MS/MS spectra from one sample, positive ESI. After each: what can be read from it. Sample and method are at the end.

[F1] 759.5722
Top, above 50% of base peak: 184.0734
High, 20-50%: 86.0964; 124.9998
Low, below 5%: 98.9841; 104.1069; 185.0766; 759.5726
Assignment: [M+H]+ of PC 34:2, C42H80NO8P. What was isolated is the M+1 isotope of that ion. Confidence 0.91.

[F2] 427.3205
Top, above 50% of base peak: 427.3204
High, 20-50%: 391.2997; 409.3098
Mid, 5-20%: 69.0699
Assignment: C28H43O3+; most likely C28H42O3 as [M+H]+. No structure assigned. Confidence 0.73.
Peaks: 69.0699 C5H9+; 391.2997 C28H39O+ (2 H2O lost); 409.3098 C28H41O2+ (H2O lost); 427.3204 C28H43O3+ (precursor)

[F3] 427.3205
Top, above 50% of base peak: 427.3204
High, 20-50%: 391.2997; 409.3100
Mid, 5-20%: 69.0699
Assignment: C28H43O3+; most likely C28H42O3 as [M+H]+. No structure assigned. Confidence 0.73.
Peaks: 69.0699 C5H9+; 391.2997 C28H39O+ (2 H2O lost); 409.3100 C28H41O2+ (H2O lost); 427.3204 C28H43O3+ (precursor)

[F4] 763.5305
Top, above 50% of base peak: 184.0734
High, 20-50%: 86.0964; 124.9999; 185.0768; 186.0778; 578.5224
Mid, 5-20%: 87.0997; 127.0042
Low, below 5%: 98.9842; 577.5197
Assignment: [M+H]+ of PS 34:1, C40H76NO10P. What was isolated is the M+1 isotope of that ion. Confidence 0.92.

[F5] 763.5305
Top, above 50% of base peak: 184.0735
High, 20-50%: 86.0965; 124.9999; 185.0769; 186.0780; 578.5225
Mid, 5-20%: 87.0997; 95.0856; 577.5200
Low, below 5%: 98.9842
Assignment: [M+H]+ of PS 34:1, C40H76NO10P. What was isolated is the M+1 isotope of that ion. Confidence 0.92.

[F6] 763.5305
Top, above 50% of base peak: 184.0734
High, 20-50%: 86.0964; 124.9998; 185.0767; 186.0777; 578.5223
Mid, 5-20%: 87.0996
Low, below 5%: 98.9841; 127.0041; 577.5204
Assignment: [M+H]+ of PS 34:1, C40H76NO10P. What was isolated is the M+1 isotope of that ion. Confidence 0.92.

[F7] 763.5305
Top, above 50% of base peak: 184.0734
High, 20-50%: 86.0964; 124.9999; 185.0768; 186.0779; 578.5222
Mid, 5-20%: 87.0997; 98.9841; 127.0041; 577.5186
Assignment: [M+H]+ of PS 34:1, C40H76NO10P. What was isolated is the M+1 isotope of that ion. Confidence 0.92.

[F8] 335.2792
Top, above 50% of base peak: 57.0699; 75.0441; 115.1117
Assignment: Tentative composition C18H39O5+. Confidence 0.86.
Peaks: 57.0699 C4H9+; 75.0441 C3H7O2+; 115.1117 C7H15O+

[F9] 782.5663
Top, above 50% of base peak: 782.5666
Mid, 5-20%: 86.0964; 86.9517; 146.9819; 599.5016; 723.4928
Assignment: Likely the lipid PC 34:1 (C42H82NO8P, [M+Na]+). Confidence 0.80.
Peaks: 86.0964 C5H12N+; 146.9819 C2H5NaO4P+; 599.5016 C37H68NaO4+; 723.4928 C39H73NaO8P+ (C3H9N lost); 782.5666 C42H82NNaO8P+ (precursor)

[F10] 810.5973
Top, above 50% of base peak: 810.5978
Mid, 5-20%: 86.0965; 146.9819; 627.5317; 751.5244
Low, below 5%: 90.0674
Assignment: Likely the lipid PC 36:1 (C44H86NO8P, [M+Na]+). A better scan would help confirm this. Confidence 0.77.
Peaks: 86.0965 C5H12N+; 146.9819 C2H5NaO4P+; 627.5317 C39H72NaO4+; 751.5244 C41H77NaO8P+ (C3H9N lost); 810.5978 C44H86NNaO8P+ (precursor)

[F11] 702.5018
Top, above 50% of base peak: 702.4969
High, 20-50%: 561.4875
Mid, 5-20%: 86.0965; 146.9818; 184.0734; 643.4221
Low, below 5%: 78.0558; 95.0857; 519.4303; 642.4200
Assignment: Low-mass fragments fit 95.0857 C7H11+, 86.0965 C5H12N+. Formula: undetermined. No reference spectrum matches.

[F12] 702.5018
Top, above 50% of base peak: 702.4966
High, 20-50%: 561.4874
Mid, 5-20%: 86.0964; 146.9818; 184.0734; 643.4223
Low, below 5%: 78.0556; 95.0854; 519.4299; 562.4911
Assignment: Low-mass fragments fit 95.0854 C7H11+, 86.0964 C5H12N+. Formula: undetermined. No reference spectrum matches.

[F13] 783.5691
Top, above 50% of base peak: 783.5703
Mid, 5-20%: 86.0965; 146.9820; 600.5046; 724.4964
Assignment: Tentative composition C42H82NNaO8P+. Likely class: Glycerophospholipids. What was isolated is the M+1 isotope of that ion. Confidence 0.83.

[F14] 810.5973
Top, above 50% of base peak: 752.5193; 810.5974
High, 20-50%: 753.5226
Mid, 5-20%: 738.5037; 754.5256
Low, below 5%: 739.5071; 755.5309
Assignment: Likely the lipid PC 36:1 (C44H86NO8P, [M+Na]+). A better scan would help confirm this. Confidence 0.77.
Peaks: 738.5037 C39H74NNaO8P+ (C5H12 lost); 752.5193 C40H76NNaO8P+ (C4H10 lost); 810.5974 C44H86NNaO8P+ (precursor)

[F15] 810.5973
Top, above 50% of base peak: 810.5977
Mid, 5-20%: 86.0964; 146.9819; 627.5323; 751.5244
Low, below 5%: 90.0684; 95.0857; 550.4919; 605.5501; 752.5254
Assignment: Likely the lipid PC 36:1 (C44H86NO8P, [M+Na]+). A better scan would help confirm this. Confidence 0.77.
Peaks: 86.0964 C5H12N+; 95.0857 C7H11+; 146.9819 C2H5NaO4P+; 605.5501 C39H73O4+; 627.5323 C39H72NaO4+; 751.5244 C41H77NaO8P+ (C3H9N lost); 810.5977 C44H86NNaO8P+ (precursor)

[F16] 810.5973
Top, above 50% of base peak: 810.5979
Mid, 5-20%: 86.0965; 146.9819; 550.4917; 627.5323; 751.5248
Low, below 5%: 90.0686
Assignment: Likely the lipid PC 36:1 (C44H86NO8P, [M+Na]+). A better scan would help confirm this. Confidence 0.77.
Peaks: 86.0965 C5H12N+; 146.9819 C2H5NaO4P+; 627.5323 C39H72NaO4+; 751.5248 C41H77NaO8P+ (C3H9N lost); 810.5979 C44H86NNaO8P+ (precursor)

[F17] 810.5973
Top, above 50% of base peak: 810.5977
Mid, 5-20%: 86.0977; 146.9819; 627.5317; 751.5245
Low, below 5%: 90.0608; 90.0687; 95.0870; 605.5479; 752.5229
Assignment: Likely the lipid PC 36:1 (C44H86NO8P, [M+Na]+). A better scan would help confirm this. Confidence 0.77.
Peaks: 146.9819 C2H5NaO4P+; 605.5479 C37H74NaO4+; 627.5317 C39H72NaO4+; 751.5245 C41H77NaO8P+ (C3H9N lost); 810.5977 C44H86NNaO8P+ (precursor)

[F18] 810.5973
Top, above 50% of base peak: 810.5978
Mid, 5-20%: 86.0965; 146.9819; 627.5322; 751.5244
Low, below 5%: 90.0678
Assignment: Likely the lipid PC 36:1 (C44H86NO8P, [M+Na]+). A better scan would help confirm this. Confidence 0.77.
Peaks: 86.0965 C5H12N+; 146.9819 C2H5NaO4P+; 627.5322 C39H72NaO4+; 751.5244 C41H77NaO8P+ (C3H9N lost); 810.5978 C44H86NNaO8P+ (precursor)

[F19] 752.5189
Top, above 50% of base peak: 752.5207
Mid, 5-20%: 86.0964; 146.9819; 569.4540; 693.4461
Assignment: Likely the lipid PC 32:2 (C40H76NO8P, [M+Na]+). Confidence 0.88.
Peaks: 86.0964 C5H12N+; 146.9819 C2H5NaO4P+; 693.4461 C37H67NaO8P+ (C3H9N lost); 752.5207 C40H76NNaO8P+ (precursor)

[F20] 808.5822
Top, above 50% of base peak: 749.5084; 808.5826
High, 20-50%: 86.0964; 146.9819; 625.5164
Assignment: Likely the lipid PC 36:2 (C44H84NO8P, [M+Na]+). Confidence 0.82.
Peaks: 86.0964 C5H12N+; 146.9819 C2H5NaO4P+; 749.5084 C41H75NaO8P+ (C3H9N lost); 808.5826 C44H84NNaO8P+ (precursor)

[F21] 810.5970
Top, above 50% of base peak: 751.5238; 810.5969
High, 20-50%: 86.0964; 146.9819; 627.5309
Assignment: Likely the lipid PC 36:1 (C44H86NO8P, [M+Na]+). A better scan would help confirm this. Confidence 0.77.
Peaks: 86.0964 C5H12N+; 146.9819 C2H5NaO4P+; 627.5309 C39H72NaO4+; 751.5238 C41H77NaO8P+ (C3H9N lost); 810.5969 C44H86NNaO8P+ (precursor)

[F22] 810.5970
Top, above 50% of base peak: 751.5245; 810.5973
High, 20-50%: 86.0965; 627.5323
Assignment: Likely the lipid PC 36:1 (C44H86NO8P, [M+Na]+). Confidence 0.82.
Peaks: 86.0965 C5H12N+; 627.5323 C39H72NaO4+; 751.5245 C41H77NaO8P+ (C3H9N lost); 810.5973 C44H86NNaO8P+ (precursor)

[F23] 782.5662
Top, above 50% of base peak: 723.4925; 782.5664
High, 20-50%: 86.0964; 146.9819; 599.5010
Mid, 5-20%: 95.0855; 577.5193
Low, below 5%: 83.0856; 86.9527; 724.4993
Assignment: Tentative composition C42H82NNaO8P+. Confidence 0.85.
Peaks: 83.0856 C6H11+; 86.0964 C5H12N+; 95.0855 C7H11+; 146.9819 C2H5NaO4P+; 577.5193 C37H69O4+; 599.5010 C37H68NaO4+; 723.4925 C39H73NaO8P+ (C3H9N lost); 782.5664 C42H82NNaO8P+ (precursor)

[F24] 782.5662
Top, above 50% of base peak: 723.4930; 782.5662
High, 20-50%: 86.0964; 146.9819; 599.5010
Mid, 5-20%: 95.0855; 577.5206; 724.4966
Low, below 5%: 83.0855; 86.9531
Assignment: Tentative composition C42H82NNaO8P+. Confidence 0.85.
Peaks: 83.0855 C6H11+; 86.0964 C5H12N+; 95.0855 C7H11+; 146.9819 C2H5NaO4P+; 577.5206 C37H69O4+; 599.5010 C37H68NaO4+; 723.4930 C39H73NaO8P+ (C3H9N lost); 782.5662 C42H82NNaO8P+ (precursor)

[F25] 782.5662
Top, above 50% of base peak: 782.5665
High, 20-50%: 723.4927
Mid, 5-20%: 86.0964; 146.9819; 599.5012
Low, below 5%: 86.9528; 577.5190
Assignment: Tentative composition C42H82NNaO8P+. Likely class: Glycerophospholipids. Confidence 0.85.
Peaks: 86.0964 C5H12N+; 146.9819 C2H5NaO4P+; 577.5190 C37H69O4+; 599.5012 C37H68NaO4+; 723.4927 C39H73NaO8P+ (C3H9N lost); 782.5665 C42H82NNaO8P+ (precursor)

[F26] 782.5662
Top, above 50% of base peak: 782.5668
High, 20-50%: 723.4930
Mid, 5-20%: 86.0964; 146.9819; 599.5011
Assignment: Likely the lipid PC 34:1 (C42H82NO8P, [M+Na]+). Confidence 0.79.
Peaks: 86.0964 C5H12N+; 146.9819 C2H5NaO4P+; 599.5011 C37H68NaO4+; 723.4930 C39H73NaO8P+ (C3H9N lost); 782.5668 C42H82NNaO8P+ (precursor)

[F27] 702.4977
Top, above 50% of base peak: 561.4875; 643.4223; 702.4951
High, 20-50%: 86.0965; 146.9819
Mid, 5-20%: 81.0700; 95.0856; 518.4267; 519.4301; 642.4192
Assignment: Low-mass fragments fit 95.0856 C7H11+, 86.0965 C5H12N+, 81.0700 C6H9+. Formula: undetermined. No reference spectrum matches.

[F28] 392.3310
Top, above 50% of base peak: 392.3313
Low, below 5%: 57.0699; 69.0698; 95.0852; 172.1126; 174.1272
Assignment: C28H42N+; most likely C28H41N as [M+H]+. No structure assigned. Confidence 0.74.
Structure candidates for C28H41N [M+H]+, most likely first: CC(C)C(C)C=CC(C)C1CCC2C3=C(CCC21C)C1(C)CCC(=N)C=C1C=C3 (in silico) (0.21); not listed (0.79)
Peaks: 57.0699 C4H9+; 69.0698 C5H9+; 95.0852 C7H11+; 172.1126 C12H14N+; 174.1272 C12H16N+; 392.3313 C28H42N+ (precursor)

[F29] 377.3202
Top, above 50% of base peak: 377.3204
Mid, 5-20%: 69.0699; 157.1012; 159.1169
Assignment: Tentative composition C28H41+. Confidence 0.79.
Structure candidates for C28H44O2 [M+H-2H2O]+, most likely first: CC(C)C(C)C=CC(C)C1CCC2C3=CC=C4CC(O)C(O)CC4(C)C3CCC21C (0.05); CC1=C(C=CC2=CCCC3(C)C2CCC3C(C)C=CC(C)C(C)C)CC(O)CC1O (0.05); not listed (0.90)
Peaks: 69.0699 C5H9+; 157.1012 C12H13+; 159.1169 C12H15+; 377.3204 C28H41+ (precursor)

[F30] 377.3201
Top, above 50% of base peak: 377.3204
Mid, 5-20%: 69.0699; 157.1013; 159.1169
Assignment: Tentative composition C28H41+. Confidence 0.79.
Structure candidates for C28H44O2 [M+H-2H2O]+, most likely first: CC(C)C(C)C=CC(C)C1CCC2C3=CC=C4CC(O)C(O)CC4(C)C3CCC21C (0.05); CC1=C(C=CC2=CCCC3(C)C2CCC3C(C)C=CC(C)C(C)C)CC(O)CC1O (0.05); not listed (0.90)
Peaks: 69.0699 C5H9+; 157.1013 C12H13+; 159.1169 C12H15+; 377.3204 C28H41+ (precursor)

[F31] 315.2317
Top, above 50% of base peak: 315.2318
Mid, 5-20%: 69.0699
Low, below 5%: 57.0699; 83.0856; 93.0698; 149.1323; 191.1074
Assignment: C21H31O2+; most likely C21H30O2 as [M+H]+. No structure assigned. Confidence 0.76.
Structure candidates for C21H30O2 [M+H]+, most likely first: delta9-Tetrahydrocannabinol, CCCCCc1cc(O)c2c(c1)OC(C)(C)C1CCC(C)=CC21 (0.36); CC(C)(C)CC1CC(Oc2ccc3cc(C(C)(C)C)oc3c2)C1 (0.07); O-Methyl sugiyl ether, COc1cc2c(cc1C(C)C)C(=O)CC1C(C)(C)CCCC21C (0.06); CC(C)=CCCC1(C)COc2c(C)cc(O)c3c2C1CCC3C (0.06); CCCCCc1cc(O)c2c(c1)OC(C)(C)C1=C2C(C)CCC1 (0.04); not listed (0.41)
Peaks: 57.0699 C4H9+; 69.0699 C5H9+; 83.0856 C6H11+; 93.0698 C7H9+; 149.1323 C11H17+; 191.1074 C12H15O2+; 315.2318 C21H31O2+ (precursor)

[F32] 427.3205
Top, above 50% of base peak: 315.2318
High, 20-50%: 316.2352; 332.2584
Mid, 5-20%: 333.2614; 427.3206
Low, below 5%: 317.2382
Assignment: Composition C28H43O3+; not identified further. A better scan would help confirm this. Confidence 0.97.
Peaks: 315.2318 C21H31O2+; 427.3206 C28H43O3+ (precursor)

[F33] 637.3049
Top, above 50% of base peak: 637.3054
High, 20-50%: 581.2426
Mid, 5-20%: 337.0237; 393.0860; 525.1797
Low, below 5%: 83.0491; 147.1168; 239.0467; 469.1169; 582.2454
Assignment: Tentative composition C33H51O8P2+. Confidence 0.58.
Structure candidates for C33H50O8P2 [M+H]+, most likely first: CC(C)(C)c1ccc(OP2(=O)OCC3(CO2)COP(=O)(Oc2ccc(C(C)(C)C)cc2C(C)(C)C)OC3)c(C(C)(C)C)c1 (0.47); not listed (0.53)
Peaks: 83.0491 C5H7O+; 147.1168 C11H15+; 239.0467 C11H12O4P+; 337.0237 C11H15O8P2+; 393.0860 C15H23O8P2+; 469.1169 C21H27O8P2+; 525.1797 C25H35O8P2+; 581.2426 C29H43O8P2+ (C4H8 lost); 637.3054 C33H51O8P2+ (precursor)

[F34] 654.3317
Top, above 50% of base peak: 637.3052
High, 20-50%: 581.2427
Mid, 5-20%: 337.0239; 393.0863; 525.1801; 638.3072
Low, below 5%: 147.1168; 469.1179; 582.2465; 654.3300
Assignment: Tentatively CC(C)(C)c1ccc(OP2(=O)OCC3(CO2)COP(=O)(Oc2ccc(C(C)(C)C)cc2C(C)(C)C)OC3)c(C(C)(C)C)c1 (C33H50O8P2, [M+NH4]+). Confidence 0.63.
Structure candidates for C33H50O8P2 [M+NH4]+, most likely first: CC(C)(C)c1ccc(OP2(=O)OCC3(CO2)COP(=O)(Oc2ccc(C(C)(C)C)cc2C(C)(C)C)OC3)c(C(C)(C)C)c1 (0.63); not listed (0.37)
Peaks: 337.0239 C11H15O8P2+; 393.0863 C15H23O8P2+; 525.1801 C25H35O8P2+; 581.2427 C29H43O8P2+ (C4H11N lost); 637.3052 C33H51O8P2+ (NH3 lost); 654.3300 C33H54NO8P2+ (precursor)
